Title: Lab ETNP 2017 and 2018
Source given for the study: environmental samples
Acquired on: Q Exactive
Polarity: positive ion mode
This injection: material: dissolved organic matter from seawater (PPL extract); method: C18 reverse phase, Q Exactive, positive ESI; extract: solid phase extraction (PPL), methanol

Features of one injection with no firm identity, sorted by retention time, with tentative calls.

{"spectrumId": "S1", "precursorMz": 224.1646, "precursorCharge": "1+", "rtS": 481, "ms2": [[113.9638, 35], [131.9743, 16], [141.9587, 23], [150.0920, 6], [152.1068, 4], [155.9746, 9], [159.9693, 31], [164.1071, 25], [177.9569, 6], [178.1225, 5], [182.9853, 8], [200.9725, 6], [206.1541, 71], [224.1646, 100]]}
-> Composition C13H22NO2+; not identified further. A better scan would help confirm this.

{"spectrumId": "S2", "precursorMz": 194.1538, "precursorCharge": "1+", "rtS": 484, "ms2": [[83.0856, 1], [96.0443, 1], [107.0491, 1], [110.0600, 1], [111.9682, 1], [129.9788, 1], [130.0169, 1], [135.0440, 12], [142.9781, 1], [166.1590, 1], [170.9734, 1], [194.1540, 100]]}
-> Ion formula probably C12H20NO+.

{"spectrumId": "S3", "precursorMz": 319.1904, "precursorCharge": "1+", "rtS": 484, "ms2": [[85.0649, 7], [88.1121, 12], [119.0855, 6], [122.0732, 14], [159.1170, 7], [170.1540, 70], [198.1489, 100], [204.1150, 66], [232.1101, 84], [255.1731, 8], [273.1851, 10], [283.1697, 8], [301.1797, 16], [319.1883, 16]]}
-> Composition C19H27O4+; not identified further. A better scan would help confirm this.

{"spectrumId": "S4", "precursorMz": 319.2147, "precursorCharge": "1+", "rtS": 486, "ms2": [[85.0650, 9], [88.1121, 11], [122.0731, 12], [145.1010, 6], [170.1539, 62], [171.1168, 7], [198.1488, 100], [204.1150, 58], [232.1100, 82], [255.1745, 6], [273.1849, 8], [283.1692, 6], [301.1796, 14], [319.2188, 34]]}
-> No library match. No confident formula. By mass alone: 171.1168 C13H15+, 170.1539 C10H20NO+, 145.1010 C11H13+, 88.1121 C5H14N+, 85.0650 C5H9O+.

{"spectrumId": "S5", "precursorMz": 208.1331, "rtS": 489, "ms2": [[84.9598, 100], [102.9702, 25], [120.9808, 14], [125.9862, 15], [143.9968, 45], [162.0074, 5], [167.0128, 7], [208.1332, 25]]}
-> Ion formula probably C12H18NO2+. Some main peaks are unassigned, so the spectrum may be mixed.

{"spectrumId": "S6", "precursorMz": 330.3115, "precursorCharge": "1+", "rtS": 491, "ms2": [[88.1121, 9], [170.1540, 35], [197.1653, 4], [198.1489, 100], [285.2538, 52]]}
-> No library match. Formula candidates: C18H40N3O2+ (63% of fragment height). Neutral losses: C2H7N to 285.2538. By mass alone: 170.1540 C10H20NO+, 88.1121 C5H14N+.

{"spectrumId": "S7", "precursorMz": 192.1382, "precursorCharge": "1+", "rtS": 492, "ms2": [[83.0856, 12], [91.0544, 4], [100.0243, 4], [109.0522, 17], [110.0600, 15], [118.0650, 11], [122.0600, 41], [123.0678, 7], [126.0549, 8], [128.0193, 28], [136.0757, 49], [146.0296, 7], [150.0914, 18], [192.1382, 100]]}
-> Likely formula C12H17NO ([M+H]+, ion C12H18NO+).
Fragment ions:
- 83.0856 C6H11+ (loss of C6H7NO)
- 91.0544 C7H7+ (loss of C5H11NO)
- 109.0522 C6H7NO+•
- 110.0600 C6H8NO+ (loss of C6H10)
- 118.0650 C8H8N+ (loss of C4H10O)
- 122.0600 C7H8NO+ (loss of C5H10)
- 123.0678 C7H9NO+•
- 136.0757 C8H10NO+ (loss of C4H8)
- 150.0914 C9H12NO+ (loss of C3H6)
- 192.1382 C12H18NO+ (precursor)

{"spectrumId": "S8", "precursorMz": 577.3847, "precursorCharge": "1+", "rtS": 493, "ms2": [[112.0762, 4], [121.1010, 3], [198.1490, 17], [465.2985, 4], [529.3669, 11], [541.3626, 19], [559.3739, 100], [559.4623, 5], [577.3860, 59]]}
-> Ion formula probably C32H53N2O7+.
Fragment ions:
- 112.0762 C6H10NO+
- 198.1490 C11H20NO2+
- 541.3626 C32H49N2O5+ (loss of 2 H2O)
- 559.3739 C32H51N2O6+ (loss of H2O)
- 577.3860 C32H53N2O7+ (precursor)

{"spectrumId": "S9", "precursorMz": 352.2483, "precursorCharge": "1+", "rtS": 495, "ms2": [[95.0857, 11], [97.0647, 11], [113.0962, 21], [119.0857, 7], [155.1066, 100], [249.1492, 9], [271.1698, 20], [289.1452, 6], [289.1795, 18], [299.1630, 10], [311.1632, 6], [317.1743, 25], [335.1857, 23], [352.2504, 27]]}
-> Ion formula probably C20H34NO4+.
Fragment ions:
- 95.0857 C7H11+
- 97.0647 C6H9O+
- 113.0962 C7H13O+
- 119.0857 C9H11+
- 155.1066 C9H15O2+ (loss of C11H19NO2)
- 249.1492 C15H21O3+ (loss of C5H13NO)
- 271.1698 C18H23O2+ (loss of C2H11NO2)
- 289.1795 C18H25O3+ (loss of C2H9NO)
- 352.2504 C20H34NO4+ (precursor)

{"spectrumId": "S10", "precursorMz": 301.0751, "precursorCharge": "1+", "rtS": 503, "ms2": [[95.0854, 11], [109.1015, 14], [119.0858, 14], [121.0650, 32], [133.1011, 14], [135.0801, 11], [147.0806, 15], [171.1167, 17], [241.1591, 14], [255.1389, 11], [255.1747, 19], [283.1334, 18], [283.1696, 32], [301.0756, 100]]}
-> Ion formula probably C14H13N4O2S+. A better scan would help confirm this.

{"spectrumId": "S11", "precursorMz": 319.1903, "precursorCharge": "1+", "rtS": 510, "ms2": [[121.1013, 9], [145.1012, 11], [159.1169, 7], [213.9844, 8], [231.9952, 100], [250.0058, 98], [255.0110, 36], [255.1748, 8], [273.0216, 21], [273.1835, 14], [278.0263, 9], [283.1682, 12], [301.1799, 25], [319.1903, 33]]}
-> Composition C19H27O4+; not identified further. Some main peaks are unassigned, so the spectrum may be mixed.

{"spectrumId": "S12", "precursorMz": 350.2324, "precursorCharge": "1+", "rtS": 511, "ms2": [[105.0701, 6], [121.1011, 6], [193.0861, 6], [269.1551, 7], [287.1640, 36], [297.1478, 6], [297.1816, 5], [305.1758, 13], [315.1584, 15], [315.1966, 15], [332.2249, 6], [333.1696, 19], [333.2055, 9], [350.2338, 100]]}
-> Likely formula C20H28O4 ([M+NH4]+, ion C20H32NO4+).
Fragment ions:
- 105.0701 C8H9+
- 121.1011 C9H13+
- 193.0861 C11H13O3+ (loss of C9H19NO)
- 287.1640 C18H23O3+ (loss of C2H9NO)
- 305.1758 C18H25O4+ (loss of C2H7N)
- 315.1966 C20H27O3+ (loss of H2O + NH3)
- 333.2055 C20H29O4+ (loss of NH3)
- 350.2338 C20H32NO4+ (precursor)

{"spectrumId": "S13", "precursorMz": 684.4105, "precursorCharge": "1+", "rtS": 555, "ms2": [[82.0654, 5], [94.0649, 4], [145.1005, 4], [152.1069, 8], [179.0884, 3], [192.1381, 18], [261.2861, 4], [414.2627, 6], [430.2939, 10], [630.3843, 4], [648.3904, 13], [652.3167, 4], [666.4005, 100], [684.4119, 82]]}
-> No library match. Formula candidates: C39H58NO9+ (62% of fragment height). The first would be C39H57NO9 as [M+H]+. Assuming C39H58NO9+: fragment formulas: 666.4005 C39H56NO8+, 648.3904 C39H54NO7+, 192.1381 C12H18NO+, 152.1069 C9H14NO+, 145.1005 C11H13+, 94.0649 C6H8N+, 82.0654 C5H8N+. Neutral losses: H2O to 666.4005, 2 H2O to 648.3904.

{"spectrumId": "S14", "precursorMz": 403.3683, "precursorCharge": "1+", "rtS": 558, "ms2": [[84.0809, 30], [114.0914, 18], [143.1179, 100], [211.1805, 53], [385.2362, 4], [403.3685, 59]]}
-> Likely formula C26H46N2O ([M+H]+, ion C26H47N2O+).
Fragment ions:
- 84.0809 C5H10N+
- 114.0914 C6H12NO+
- 143.1179 C7H15N2O+
- 211.1805 C12H23N2O+ (loss of C14H24)
- 403.3685 C26H47N2O+ (precursor)

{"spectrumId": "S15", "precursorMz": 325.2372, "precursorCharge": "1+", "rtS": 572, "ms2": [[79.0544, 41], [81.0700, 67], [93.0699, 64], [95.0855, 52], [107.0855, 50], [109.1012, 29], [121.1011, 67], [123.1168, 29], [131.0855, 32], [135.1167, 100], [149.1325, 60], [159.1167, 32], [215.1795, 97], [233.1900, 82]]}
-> Likely the lipid MG 16:3 (C19H32O4, [M+H]+).
Fragment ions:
- 79.0544 C6H7+
- 81.0700 C6H9+
- 93.0699 C7H9+
- 95.0855 C7H11+
- 107.0855 C8H11+
- 109.1012 C8H13+
- 121.1011 C9H13+
- 123.1168 C9H15+
- 131.0855 C10H11+ (loss of C9H22O4)
- 135.1167 C10H15+ (loss of C9H18O4)
- 149.1325 C11H17+ (loss of C8H16O4)
- 159.1167 C12H15+ (loss of C7H18O4)
- 215.1795 C16H23+ (loss of C3H10O4)
- 233.1900 C16H25O+ (loss of C3H8O3)

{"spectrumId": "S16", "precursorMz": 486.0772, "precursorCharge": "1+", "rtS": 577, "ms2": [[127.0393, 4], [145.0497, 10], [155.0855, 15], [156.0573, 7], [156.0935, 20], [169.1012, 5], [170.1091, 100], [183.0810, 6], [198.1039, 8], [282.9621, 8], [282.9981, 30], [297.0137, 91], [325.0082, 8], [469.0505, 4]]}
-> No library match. Formula candidates: C17H22NNaO12P+ (97% of fragment height). Neutral losses: C8H13NO5 to 282.9981. By mass alone: 169.1012 C13H13+, 155.0855 C12H11+, 145.0497 C6H9O4+.

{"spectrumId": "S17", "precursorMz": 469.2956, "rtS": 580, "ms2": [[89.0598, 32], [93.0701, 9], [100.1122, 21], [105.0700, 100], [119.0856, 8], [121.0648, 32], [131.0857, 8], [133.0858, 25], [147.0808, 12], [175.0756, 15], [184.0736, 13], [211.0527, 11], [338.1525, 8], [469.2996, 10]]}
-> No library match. No confident formula. By mass alone: 133.0858 C6H13O3+, 131.0857 C10H11+, 121.0648 C8H9O+, 119.0856 C9H11+, 105.0700 C8H9+, 100.1122 C6H14N+, 93.0701 C7H9+, 89.0598 C4H9O2+.

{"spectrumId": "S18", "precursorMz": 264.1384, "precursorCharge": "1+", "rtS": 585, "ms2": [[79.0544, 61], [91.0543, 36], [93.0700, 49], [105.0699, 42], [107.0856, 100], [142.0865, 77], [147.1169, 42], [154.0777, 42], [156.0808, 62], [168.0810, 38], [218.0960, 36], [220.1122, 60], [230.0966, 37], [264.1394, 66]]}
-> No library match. No confident formula. Neutral losses: C2H6O to 218.0960. By mass alone: 156.0808 C11H10N+, 142.0865 C7H12NO2+, 105.0699 C8H9+, 93.0700 C7H9+, 91.0543 C7H7+, 79.0544 C6H7+.

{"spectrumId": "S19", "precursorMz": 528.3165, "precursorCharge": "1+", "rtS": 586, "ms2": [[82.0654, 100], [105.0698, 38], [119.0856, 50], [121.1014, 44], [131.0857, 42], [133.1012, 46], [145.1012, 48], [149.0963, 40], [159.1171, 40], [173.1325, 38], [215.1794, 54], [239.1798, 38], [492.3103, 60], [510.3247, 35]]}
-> Likely formula C27H45NO9 ([M+H]+, ion C27H46NO9+). A better scan would help confirm this.
Fragment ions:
- 82.0654 C5H8N+
- 105.0698 C8H9+
- 119.0856 C9H11+
- 121.1014 C9H13+
- 131.0857 C10H11+
- 133.1012 C10H13+
- 145.1012 C11H13+
- 149.0963 C10H13O+
- 159.1171 C12H15+
- 173.1325 C13H17+
- 215.1794 C16H23+
- 239.1798 C18H23+

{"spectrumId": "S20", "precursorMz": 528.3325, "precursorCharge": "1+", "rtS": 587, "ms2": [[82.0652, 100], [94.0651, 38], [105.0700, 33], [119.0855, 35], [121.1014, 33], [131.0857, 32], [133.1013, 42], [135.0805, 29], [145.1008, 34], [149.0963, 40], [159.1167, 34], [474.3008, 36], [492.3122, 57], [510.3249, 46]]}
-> Ion formula probably C31H46NO6+.
Fragment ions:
- 82.0652 C5H8N+
- 94.0651 C6H8N+
- 105.0700 C8H9+
- 119.0855 C9H11+
- 121.1014 C9H13+
- 131.0857 C10H11+
- 133.1013 C10H13+
- 135.0805 C9H11O+
- 145.1008 C11H13+
- 149.0963 C10H13O+
- 159.1167 C12H15+
- 474.3008 C31H40NO3+ (loss of 3 H2O)
- 492.3122 C31H42NO4+ (loss of 2 H2O)

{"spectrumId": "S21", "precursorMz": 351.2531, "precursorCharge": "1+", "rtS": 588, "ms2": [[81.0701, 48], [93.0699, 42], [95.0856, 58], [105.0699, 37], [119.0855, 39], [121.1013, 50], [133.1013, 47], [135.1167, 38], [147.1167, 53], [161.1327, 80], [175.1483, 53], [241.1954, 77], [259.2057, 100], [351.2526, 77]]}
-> Likely the lipid MG 18:4 (C21H34O4, [M+H]+).
Fragment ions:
- 81.0701 C6H9+
- 93.0699 C7H9+
- 95.0856 C7H11+
- 105.0699 C8H9+
- 119.0855 C9H11+
- 121.1013 C9H13+
- 133.1013 C10H13+
- 135.1167 C10H15+
- 147.1167 C11H15+
- 161.1327 C12H17+ (loss of C9H18O4)
- 175.1483 C13H19+ (loss of C8H16O4)
- 241.1954 C18H25+ (loss of C3H10O4)
- 259.2057 C18H27O+ (loss of C3H8O3)
- 351.2526 C21H35O4+ (precursor)

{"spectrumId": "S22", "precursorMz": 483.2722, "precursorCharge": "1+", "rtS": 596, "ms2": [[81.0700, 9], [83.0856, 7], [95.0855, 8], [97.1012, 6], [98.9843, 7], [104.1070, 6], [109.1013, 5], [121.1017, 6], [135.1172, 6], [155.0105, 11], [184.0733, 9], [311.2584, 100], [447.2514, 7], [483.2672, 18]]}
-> Likely formula C22H43O9P ([M+H]+, ion C22H44O9P+). Likely class: Glycerophospholipids.
Fragment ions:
- 81.0700 C6H9+
- 83.0856 C6H11+
- 95.0855 C7H11+
- 97.1012 C7H13+
- 98.9843 H4O4P+
- 109.1013 C8H13+
- 121.1017 C9H13+
- 135.1172 C10H15+
- 155.0105 C3H8O5P+
- 311.2584 C19H35O3+ (loss of C3H9O6P)
- 447.2514 C22H40O7P+ (loss of 2 H2O)
- 483.2672 C22H44O9P+ (precursor)

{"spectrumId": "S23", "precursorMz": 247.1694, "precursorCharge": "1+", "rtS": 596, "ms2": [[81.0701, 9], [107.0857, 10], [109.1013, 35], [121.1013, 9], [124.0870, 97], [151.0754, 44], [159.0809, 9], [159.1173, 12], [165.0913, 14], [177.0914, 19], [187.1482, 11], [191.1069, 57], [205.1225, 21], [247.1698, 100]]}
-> Composition C16H23O2+; not identified further.
Fragment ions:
- 81.0701 C6H9+ (loss of C10H14O2)
- 107.0857 C8H11+ (loss of C8H12O2)
- 109.1013 C8H13+ (loss of C8H10O2)
- 121.1013 C9H13+ (loss of C7H10O2)
- 151.0754 C9H11O2+ (loss of C7H12)
- 159.0809 C11H11O+ (loss of C5H12O)
- 159.1173 C12H15+ (loss of C4H8O2)
- 165.0913 C10H13O2+ (loss of C6H10)
- 177.0914 C11H13O2+ (loss of C5H10)
- 187.1482 C14H19+ (loss of C2H4O2)
- 191.1069 C12H15O2+ (loss of C4H8)
- 205.1225 C13H17O2+ (loss of C3H6)
- 247.1698 C16H23O2+ (precursor)

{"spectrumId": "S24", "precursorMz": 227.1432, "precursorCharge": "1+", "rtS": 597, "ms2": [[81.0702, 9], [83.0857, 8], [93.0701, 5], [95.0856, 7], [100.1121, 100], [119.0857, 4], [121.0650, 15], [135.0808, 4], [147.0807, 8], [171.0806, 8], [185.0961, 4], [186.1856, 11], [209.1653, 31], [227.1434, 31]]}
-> Composition C16H19O+; not identified further. A better scan would help confirm this. Some main peaks are unassigned, so the spectrum may be mixed.

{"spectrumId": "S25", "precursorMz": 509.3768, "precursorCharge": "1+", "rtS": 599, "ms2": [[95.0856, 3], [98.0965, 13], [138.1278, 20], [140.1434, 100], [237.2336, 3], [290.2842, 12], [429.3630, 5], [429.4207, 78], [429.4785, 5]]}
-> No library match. Formula candidates: C29H53N2O3S+ (82% of fragment height). The first would be C29H52N2O3S as [M+H]+. Assuming C29H53N2O3S+: assigned ions: 429.4207 C29H53N2+, 290.2842 C20H36N+, 140.1434 C9H18N+, 138.1278 C9H16N+, 98.0965 C6H12N+. Neutral losses: SO3 to 429.4207.

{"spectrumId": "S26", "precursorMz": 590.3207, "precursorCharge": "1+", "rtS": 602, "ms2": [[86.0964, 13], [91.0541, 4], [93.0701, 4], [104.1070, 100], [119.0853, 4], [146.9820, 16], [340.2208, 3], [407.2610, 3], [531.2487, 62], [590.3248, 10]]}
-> A weak lead: LPC 22:6, C30H50NO7P, [M+Na]+.
Fragment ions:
- 86.0964 C5H12N+
- 91.0541 C7H7+
- 104.1070 C5H14NO+
- 146.9820 C2H5NaO4P+
- 531.2487 C27H41NaO7P+ (loss of C3H9N)
- 590.3248 C30H50NNaO7P+ (precursor)

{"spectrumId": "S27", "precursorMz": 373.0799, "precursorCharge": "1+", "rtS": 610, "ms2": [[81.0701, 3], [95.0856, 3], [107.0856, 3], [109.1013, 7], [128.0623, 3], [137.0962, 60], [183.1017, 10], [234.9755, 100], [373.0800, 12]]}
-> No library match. Formula candidates: C15H18ClN2O7+ (89% of fragment height); C20H22BrO2+ (82% of fragment height). By mass alone: 137.0962 C9H13O+, 109.1013 C8H13+.

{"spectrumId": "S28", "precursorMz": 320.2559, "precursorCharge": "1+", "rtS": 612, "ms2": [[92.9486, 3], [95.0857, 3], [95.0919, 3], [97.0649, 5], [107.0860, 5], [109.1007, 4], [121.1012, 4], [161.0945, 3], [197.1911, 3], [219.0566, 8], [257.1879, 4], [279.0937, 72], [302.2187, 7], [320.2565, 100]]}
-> Ion formula probably C18H35NNaO2+. This ion alone may not settle the call.

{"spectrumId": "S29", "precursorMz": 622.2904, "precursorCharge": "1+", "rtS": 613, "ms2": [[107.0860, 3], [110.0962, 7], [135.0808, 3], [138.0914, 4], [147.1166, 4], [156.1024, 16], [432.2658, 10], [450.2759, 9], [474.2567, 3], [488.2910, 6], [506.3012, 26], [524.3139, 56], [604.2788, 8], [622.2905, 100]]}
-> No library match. Formula candidates: C33H46NNaO7P+ (97% of fragment height). Neutral losses: H3PO4 to 524.3139. By mass alone: 156.1024 C8H14NO2+, 147.1166 C11H15+, 138.0914 C8H12NO+, 135.0808 C9H11O+, 110.0962 C7H12N+, 107.0860 C8H11+.
